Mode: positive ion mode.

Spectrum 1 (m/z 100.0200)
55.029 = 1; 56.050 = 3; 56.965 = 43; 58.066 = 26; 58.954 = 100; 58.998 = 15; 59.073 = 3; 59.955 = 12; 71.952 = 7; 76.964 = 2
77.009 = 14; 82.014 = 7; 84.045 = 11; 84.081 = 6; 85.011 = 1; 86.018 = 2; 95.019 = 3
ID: No formula scored well. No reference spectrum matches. RT = 15 s

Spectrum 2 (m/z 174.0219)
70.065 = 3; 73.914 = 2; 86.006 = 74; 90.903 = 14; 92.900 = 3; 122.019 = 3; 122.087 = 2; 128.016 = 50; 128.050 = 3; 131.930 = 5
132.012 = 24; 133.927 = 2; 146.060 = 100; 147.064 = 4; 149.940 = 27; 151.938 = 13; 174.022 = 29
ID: Tentative composition C6H8NO3S+. RT = 69 s

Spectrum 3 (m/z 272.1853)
58.065 = 94 <C3H8N+>; 60.028 = 7; 74.900 = 7; 78.044 = 7; 81.070 = 7 <C6H9+>; 84.959 = 8; 102.949 = 9; 116.992 = 8; 123.117 = 21 <C9H15+>; 140.143 = 15 <C9H18N+>
155.160 = 8; 192.911 = 10; 210.857 = 10; 250.105 = 8; 272.185 = 100 <C14H26NO4+ precursor>
ID: Tentative composition C14H26NO4+. A better scan would help confirm this. RT = 135 s.
Chance of each structure for C14H25NO4 [M+H]+: CC1(C)CC(OC(=O)CCCC(=O)O)CC(C)(C)N1: 18% | COC(=O)CCC(=O)OC1CC(C)(C)NC(C)(C)C1: 9% | CC(CC(=O)OC1CC(C)(C)NC(C)(C)C1)C(=O)O: 8% | none of these: 65%

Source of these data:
Source: Rattus norvegicus
MS platform: Q Exactive
Preparation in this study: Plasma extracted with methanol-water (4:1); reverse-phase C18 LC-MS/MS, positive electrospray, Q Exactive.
Strain: Sprague-Dawley
Latitude and longitude as deposited: 40.10 N, 102.50 W
Material: blood plasma
Time: day 60
Method: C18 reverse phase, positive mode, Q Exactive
Extract: methanol-water (4:1)
Treatment: prebiotic diet
Light cycle: circadian disruption
Title: ONR Primary - Rat - plasma
